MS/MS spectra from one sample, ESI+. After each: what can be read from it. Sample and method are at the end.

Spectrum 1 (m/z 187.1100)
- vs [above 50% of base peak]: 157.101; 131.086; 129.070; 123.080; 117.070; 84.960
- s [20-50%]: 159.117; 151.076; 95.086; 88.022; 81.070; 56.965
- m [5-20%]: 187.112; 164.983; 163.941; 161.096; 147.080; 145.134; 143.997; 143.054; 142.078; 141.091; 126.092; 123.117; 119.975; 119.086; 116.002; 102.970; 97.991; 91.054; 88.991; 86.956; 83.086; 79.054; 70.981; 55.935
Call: Likely formula C13H14O ([M+H]+, ion C13H15O+). Elutes at 3.3 min.
Assigned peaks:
79.054 C6H7+ (C7H8O lost)
81.070 C6H9+ (C7H6O lost)
83.086 C6H11+ (C7H4O lost)
91.054 C7H7+ (C6H8O lost)
95.086 C7H11+ (C6H4O lost)
117.070 C9H9+ (C4H6O lost)
119.086 C9H11+ (C4H4O lost)
123.080 C8H11O+ (C5H4 lost)
129.070 C10H9+ (C3H6O lost)
131.086 C10H11+ (C3H4O lost)
147.080 C10H11O+ (C3H4 lost)
157.101 C12H13+ (CH2O lost)
159.117 C12H15+ (CO lost)
161.096 C11H13O+ (C2H2 lost)
187.112 C13H15O+ (precursor)

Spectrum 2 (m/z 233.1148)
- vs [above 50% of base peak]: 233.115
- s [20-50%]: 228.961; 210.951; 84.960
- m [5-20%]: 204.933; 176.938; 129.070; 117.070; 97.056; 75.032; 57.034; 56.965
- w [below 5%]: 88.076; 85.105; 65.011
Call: Reads as inorganic or metal-containing ion. Elutes at 3.3 min.

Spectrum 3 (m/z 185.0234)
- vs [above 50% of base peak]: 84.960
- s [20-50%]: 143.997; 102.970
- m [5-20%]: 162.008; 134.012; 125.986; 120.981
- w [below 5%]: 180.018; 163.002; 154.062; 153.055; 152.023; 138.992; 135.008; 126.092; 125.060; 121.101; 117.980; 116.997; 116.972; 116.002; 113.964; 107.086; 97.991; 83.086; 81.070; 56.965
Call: Reads as calcium adduct ion (CaC5H9N2O3+). Elutes at 3.3 min.

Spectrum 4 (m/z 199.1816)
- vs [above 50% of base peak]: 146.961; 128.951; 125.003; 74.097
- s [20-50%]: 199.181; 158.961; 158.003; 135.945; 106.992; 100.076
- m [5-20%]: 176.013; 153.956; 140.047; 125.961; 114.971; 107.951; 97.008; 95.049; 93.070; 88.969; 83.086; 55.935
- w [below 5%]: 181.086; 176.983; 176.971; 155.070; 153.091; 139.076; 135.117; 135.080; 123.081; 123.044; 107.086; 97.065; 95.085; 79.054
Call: Small ions: 100.076 C5H10NO+, 83.086 C6H11+, 74.097 C4H12N+. No formula scored well. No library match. Elutes at 3.3 min.

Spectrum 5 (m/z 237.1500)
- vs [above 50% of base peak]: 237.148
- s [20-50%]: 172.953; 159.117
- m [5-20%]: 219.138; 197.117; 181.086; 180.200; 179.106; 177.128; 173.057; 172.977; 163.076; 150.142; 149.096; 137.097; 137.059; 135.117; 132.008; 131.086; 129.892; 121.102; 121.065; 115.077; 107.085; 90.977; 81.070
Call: Small ions: 159.117 C12H15+, 149.096 C10H13O+, 137.097 C9H13O+, 135.117 C10H15+, 131.086 C10H11+, 121.102 C9H13+, 107.085 C8H11+, 81.070 C6H9+. No formula scored well. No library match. Elutes at 3.3 min.

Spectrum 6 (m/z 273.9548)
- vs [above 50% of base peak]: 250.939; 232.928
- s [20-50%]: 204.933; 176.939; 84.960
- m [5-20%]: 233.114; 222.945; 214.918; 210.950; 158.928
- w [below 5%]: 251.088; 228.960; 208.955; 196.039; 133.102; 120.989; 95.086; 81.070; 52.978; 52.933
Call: Reads as inorganic or metal-containing ion. Elutes at 3.4 min.

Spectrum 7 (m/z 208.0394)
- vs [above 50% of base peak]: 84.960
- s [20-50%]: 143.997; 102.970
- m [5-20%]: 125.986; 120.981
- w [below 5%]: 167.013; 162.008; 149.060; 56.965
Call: Reads as calcium adduct ion (CaC7H10N3O2+). Elutes at 3.4 min.

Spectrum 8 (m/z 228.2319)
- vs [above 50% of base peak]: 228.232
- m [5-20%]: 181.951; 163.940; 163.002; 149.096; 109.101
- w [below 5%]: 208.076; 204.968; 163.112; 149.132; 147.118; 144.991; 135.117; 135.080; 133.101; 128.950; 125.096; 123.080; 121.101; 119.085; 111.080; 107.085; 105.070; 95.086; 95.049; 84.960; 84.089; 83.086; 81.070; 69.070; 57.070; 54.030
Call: Ion formula probably C14H30NO+. Elutes at 3.4 min.

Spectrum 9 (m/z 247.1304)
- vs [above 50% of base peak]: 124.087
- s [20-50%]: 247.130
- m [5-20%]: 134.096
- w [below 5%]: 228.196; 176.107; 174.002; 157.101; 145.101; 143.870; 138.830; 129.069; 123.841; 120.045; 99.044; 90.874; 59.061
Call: Likely formula C11H14N6O ([M+H]+, ion C11H15N6O+). Elutes at 3.4 min.
Assigned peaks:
124.087 C6H10N3+ (C5H5N3O lost)
247.130 C11H15N6O+ (precursor)

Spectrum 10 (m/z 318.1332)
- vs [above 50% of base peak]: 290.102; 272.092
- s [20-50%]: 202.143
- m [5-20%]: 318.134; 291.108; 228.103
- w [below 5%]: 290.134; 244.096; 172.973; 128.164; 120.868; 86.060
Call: Likely formula C17H19NO5 ([M+H]+, ion C17H20NO5+). Elutes at 3.5 min.
Assigned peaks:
228.103 C14H14NO2+ (C3H6O3 lost)
244.096 C14H14NO3+ (C3H6O2 lost)
272.092 C15H14NO4+ (C2H6O lost)
290.102 C15H16NO5+ (C2H4 lost)
318.134 C17H20NO5+ (precursor)

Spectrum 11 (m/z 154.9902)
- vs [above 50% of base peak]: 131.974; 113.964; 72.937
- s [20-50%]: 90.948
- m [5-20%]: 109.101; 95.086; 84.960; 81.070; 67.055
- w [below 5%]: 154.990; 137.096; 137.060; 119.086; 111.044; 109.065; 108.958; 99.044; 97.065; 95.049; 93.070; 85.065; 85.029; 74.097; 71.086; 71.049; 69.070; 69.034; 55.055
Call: Reads as inorganic or metal-containing ion. Elutes at 3.5 min.

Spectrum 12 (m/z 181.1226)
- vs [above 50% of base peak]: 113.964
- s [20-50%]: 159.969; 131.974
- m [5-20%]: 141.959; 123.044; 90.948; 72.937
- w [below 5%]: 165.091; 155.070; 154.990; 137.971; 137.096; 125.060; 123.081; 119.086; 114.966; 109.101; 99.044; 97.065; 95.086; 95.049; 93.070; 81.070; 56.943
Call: Ion formula probably C11H17O2+. This ion alone may not settle the call. Much of the strong signal is not assigned to this ion. Elutes at 3.5 min.

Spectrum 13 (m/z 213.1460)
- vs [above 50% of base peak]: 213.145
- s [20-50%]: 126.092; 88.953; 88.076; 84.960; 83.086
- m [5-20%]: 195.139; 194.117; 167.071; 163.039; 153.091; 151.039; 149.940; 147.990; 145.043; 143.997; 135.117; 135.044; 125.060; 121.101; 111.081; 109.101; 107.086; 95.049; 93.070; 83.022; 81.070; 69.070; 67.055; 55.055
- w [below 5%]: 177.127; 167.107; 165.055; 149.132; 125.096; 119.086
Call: Ion formula probably C10H22NaO3+. This ion alone may not settle the call. Elutes at 3.5 min.

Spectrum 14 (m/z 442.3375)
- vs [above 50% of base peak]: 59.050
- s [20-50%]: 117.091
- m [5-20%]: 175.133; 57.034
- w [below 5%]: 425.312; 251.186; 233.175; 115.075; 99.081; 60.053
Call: Likely PPG (7), CC(O)COC(C)COC(C)COC(C)COC(C)COC(C)COC(C)CO (C21H44O8, [M+NH4]+). Class: Organooxygen compounds. Elutes at 3.5 min.
Candidates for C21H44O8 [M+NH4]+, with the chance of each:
PPG (7), CC(O)COC(C)COC(C)COC(C)COC(C)COC(C)COC(C)CO, p=0.86
CC(O)COCC(C)OCC(C)OCC(C)OCC(C)OCC(C)OCC(C)O, p=0.03
something else, p=0.11
Assigned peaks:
57.034 C3H5O+
59.050 C3H7O+
117.091 C6H13O2+
175.133 C9H19O3+

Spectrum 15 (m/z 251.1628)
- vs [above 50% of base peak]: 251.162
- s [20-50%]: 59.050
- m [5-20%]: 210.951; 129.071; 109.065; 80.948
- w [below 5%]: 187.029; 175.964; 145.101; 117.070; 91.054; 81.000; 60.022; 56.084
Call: Small ions: 145.101 C11H13+, 117.070 C9H9+, 109.065 C7H9O+, 91.054 C7H7+, 59.050 C3H7O+. No formula scored well. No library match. Elutes at 3.5 min.

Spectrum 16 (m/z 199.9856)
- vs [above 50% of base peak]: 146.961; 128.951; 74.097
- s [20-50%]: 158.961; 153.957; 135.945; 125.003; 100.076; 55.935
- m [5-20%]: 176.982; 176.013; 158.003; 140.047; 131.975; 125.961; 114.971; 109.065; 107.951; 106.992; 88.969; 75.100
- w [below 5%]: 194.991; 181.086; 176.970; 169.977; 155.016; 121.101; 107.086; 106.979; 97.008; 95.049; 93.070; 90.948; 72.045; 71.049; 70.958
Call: Reads as inorganic or metal-containing ion. Elutes at 3.5 min.

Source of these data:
Species: Homo sapiens
MS platform: Q Exactive
Preparation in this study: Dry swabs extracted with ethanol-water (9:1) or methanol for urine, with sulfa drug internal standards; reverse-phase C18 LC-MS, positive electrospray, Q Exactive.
Method: C18 positive ESI, Q Exactive
Project: Amerindians UrbanizationGradient
